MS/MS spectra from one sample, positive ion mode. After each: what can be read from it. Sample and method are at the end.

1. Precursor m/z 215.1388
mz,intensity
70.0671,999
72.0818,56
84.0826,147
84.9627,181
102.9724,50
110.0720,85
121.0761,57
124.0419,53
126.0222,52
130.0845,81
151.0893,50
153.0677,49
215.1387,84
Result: Ion formula C10H19N2O3+; adduct and structure open. This scan alone may not settle the call. Much of the strong signal is not assigned to this ion. Eluted at 0.6 min.

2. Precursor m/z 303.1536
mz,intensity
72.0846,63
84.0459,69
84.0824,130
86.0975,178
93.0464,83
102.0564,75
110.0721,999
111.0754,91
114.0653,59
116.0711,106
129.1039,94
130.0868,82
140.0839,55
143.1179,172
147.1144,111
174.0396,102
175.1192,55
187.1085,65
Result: Small ions: 143.1179 C7H15N2O+, 116.0711 C5H10NO2+, 110.0721 C5H8N3+. No confident formula. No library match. Eluted at 0.9 min.

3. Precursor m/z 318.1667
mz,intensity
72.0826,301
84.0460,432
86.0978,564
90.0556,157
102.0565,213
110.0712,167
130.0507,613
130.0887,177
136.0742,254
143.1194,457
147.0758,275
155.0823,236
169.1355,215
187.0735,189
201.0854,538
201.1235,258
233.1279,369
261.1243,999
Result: Small ions: 155.0823 C7H11N2O2+, 130.0507 C5H8NO3+, 110.0712 C5H8N3+, 90.0556 C3H8NO2+. No confident formula. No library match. Eluted at 1.0 min.

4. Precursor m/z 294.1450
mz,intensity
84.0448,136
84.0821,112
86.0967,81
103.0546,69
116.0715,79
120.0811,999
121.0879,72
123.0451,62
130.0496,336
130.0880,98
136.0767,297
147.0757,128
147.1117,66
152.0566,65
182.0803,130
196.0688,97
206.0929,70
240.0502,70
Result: [M+H]+ of C14H19N3O4; a weak lead is Phe-Gln, NC(=O)CCC(NC(=O)C(N)Cc1ccccc1)C(=O)O or something close to it. Class: Carboxylic acids and derivatives. Confidence 0.68. Eluted at 1.2 min.
Annotated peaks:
84.0448: C4H6NO+
86.0967: C5H12N+
103.0546: C8H7+
116.0715: C5H10NO2+
123.0451: C7H7O2+
130.0496: C5H8NO3+
206.0929: C10H12N3O2+ (C4H8O2 lost)
Chance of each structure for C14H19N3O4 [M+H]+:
Phe-Gln, NC(=O)CCC(NC(=O)C(N)Cc1ccccc1)C(=O)O: 68%
something else: 32%

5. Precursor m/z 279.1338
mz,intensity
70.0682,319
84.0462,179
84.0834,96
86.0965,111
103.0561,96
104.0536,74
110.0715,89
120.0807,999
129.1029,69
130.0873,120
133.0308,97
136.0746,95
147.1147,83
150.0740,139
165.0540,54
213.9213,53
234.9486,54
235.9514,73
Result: Ion formula probably C14H19N2O4+. The call may need more than this one scan. Confidence 0.82. Eluted at 1.4 min.
Annotated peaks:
86.0965: C5H12N+
Chance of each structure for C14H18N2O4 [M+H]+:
prolyltyrosine, O=C(O)C(Cc1ccc(O)cc1)NC(=O)C1CCCN1: 32%
something else: 68%

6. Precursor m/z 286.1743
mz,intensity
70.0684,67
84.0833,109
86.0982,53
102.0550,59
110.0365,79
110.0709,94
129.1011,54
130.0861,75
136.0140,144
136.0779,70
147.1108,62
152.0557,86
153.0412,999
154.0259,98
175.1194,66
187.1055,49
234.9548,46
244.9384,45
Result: Small ions: 102.0550 C4H8NO2+. No confident formula. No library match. Eluted at 1.5 min.

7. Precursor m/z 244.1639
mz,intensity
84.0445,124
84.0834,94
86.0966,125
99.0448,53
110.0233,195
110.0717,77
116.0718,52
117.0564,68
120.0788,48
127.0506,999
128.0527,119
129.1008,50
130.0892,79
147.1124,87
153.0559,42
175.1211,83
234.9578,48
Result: Small ions: 86.0966 C5H12N+, 84.0445 C4H6NO+. No confident formula. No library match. Eluted at 1.6 min.

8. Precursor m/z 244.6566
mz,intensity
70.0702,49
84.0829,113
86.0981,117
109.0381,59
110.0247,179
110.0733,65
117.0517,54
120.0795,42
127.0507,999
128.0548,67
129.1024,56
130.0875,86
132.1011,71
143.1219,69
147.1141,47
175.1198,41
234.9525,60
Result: No confident formula. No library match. Eluted at 1.9 min.

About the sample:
Species: Mus musculus
MS platform: maXis
Preparation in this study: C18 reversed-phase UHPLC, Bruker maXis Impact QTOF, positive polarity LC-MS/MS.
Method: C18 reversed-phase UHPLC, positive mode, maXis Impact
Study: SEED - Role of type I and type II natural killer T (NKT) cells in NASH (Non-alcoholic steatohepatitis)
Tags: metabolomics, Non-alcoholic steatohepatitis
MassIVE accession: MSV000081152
